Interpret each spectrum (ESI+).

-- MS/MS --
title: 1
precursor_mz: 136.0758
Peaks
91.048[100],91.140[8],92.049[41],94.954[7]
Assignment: Best ion formula, uncertain: C8H10NO+. Some main peaks are unassigned, so the spectrum may be mixed. Eluted at 43.1 min.

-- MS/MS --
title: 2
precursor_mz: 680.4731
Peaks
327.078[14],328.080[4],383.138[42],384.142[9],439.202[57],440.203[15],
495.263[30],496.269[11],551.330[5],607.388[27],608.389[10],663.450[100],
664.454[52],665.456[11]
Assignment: Likely Tris(2,4-di-tert-butylphenyl)phosphate, CC(C)(C)c1ccc(OP(=O)(Oc2ccc(C(C)(C)C)cc2C(C)(C)C)Oc2ccc(C(C)(C)C)cc2C(C)(C)C)c(C(C)(C)C)c1 (C42H63O4P, [M+NH4]+). Class: Organic phosphoric acids and derivatives. Eluted at 34.0 min.
Peak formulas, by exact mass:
  383.138 C22H24O4P+
  439.202 C26H32O4P+
  495.263 C30H40O4P+
  551.330 C34H48O4P+
  607.388 C38H56O4P+ (loss of C4H11N)
  663.450 C42H64O4P+ (loss of NH3)
Possible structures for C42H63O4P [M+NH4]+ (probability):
  Tris(2,4-di-tert-butylphenyl)phosphate, CC(C)(C)c1ccc(OP(=O)(Oc2ccc(C(C)(C)C)cc2C(C)(C)C)Oc2ccc(C(C)(C)C)cc2C(C)(C)C)c(C(C)(C)C)c1, p=0.81
  none of these, p=0.19

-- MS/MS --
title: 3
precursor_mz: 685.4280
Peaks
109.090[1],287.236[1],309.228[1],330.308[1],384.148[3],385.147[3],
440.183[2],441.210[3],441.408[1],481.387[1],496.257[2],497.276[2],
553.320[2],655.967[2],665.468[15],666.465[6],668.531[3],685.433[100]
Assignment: Best ion formula, uncertain: C42H63NaO4P+. This ion alone may not settle the call. Eluted at 34.0 min.

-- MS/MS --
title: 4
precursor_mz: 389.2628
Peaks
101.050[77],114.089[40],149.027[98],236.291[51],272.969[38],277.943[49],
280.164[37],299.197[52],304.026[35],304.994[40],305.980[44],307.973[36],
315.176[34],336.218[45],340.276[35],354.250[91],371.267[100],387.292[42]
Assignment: Not annotated. Eluted at 40.9 min.

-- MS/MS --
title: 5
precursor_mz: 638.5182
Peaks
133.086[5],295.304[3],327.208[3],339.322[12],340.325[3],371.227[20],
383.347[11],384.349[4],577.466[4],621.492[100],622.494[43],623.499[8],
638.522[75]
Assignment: C34H72NO9+; most likely C34H68O9 as [M+NH4]+. No structure assigned. Eluted at 33.0 min.
Peak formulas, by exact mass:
  339.322 C22H43O2+
  371.227 C16H35O9+
  621.492 C34H69O9+ (loss of NH3)
  638.522 C34H72NO9+ (precursor)
Possible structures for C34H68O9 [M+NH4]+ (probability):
  CCCCCCCCC=CCCCCCCCCOCCOCCOCCOCCOCCOCCOCCOCCO, p=0.40
  none of these, p=0.60

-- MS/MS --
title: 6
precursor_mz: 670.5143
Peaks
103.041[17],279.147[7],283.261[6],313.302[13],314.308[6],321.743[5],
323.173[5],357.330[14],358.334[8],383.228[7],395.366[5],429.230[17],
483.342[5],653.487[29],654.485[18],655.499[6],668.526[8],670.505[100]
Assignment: Ranked ion formulas (unconfirmed): C38H73NO6P+, score 0.17. Losses from the precursor: NH3 to 653.487. Eluted at 32.4 min.

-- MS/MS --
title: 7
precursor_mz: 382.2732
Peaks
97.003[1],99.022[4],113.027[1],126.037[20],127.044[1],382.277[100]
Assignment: C22H40NO2S+; most likely C22H39NO2S as [M+H]+. No structure assigned. Eluted at 34.4 min.
Peak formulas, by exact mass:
  126.037 C6H8NS+
  382.277 C22H40NO2S+ (precursor)
Possible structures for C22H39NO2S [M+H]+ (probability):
  CCCCCCCCCCCCCCCC(=O)OCCc1scnc1C (in silico), p=0.23
  none of these, p=0.77

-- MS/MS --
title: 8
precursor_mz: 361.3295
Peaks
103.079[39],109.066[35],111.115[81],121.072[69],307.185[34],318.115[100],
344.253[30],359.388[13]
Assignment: Best ion formula, uncertain: C21H45O4+. This ion alone may not settle the call. Eluted at 33.0 min.

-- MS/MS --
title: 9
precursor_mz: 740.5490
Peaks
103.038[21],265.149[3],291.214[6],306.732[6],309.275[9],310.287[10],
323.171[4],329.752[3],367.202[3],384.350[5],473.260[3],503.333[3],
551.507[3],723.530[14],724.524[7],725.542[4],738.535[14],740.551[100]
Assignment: Ranked ion formulas (unconfirmed): C38H78NO12+, score 0.16. Small ions: 103.038 C4H7O3+. Eluted at 32.4 min.

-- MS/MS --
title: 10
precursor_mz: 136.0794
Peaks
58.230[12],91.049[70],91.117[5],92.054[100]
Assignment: Best ion formula, uncertain: C5H14NOS+. Eluted at 40.3 min.
Peak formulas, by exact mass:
  92.054 C3H10NS+ (loss of C2H4O)

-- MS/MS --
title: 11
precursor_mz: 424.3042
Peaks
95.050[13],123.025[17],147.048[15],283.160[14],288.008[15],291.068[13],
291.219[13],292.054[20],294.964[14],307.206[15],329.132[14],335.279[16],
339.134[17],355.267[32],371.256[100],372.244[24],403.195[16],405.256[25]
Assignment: Best ion formula, uncertain: C24H42NO5+. Eluted at 41.6 min.

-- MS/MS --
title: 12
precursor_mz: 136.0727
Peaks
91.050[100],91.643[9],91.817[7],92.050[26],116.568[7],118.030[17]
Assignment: [M+H]+ of C3H9N3O3; best candidate, uncertain: 1,3,5-triazinane-1,3,5-triol, ON1CN(O)CN(O)C1. Eluted at 42.2 min.
Peak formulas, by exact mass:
  91.050 C2H7N2O2+ (loss of CH3NO)
Possible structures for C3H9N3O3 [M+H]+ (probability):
  1,3,5-triazinane-1,3,5-triol, ON1CN(O)CN(O)C1, p=0.56
  none of these, p=0.44

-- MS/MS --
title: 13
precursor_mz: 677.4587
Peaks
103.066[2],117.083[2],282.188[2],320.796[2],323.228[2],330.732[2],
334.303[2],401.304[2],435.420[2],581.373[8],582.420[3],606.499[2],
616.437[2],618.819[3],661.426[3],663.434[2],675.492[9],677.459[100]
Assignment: Best ion formula, uncertain: C34H70KO10+. This ion alone may not settle the call. Eluted at 32.9 min.

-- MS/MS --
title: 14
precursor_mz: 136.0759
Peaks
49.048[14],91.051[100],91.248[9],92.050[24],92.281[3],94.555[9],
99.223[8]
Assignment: Ion formula C8H10NO+; adduct and structure open. Some main peaks are unassigned, so the spectrum may be mixed. Eluted at 42.6 min.

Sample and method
Sample origin: Bacteria (unidentified marine isolate)
MS platform: micrOTOF-Q II
Run details: medium: A1 liquid medium; insecticidal activity class: C; material: bacterial culture extract; method: C18 reverse phase, ESI positive, micrOTOF-Q II; extract: ethyl acetate
Study: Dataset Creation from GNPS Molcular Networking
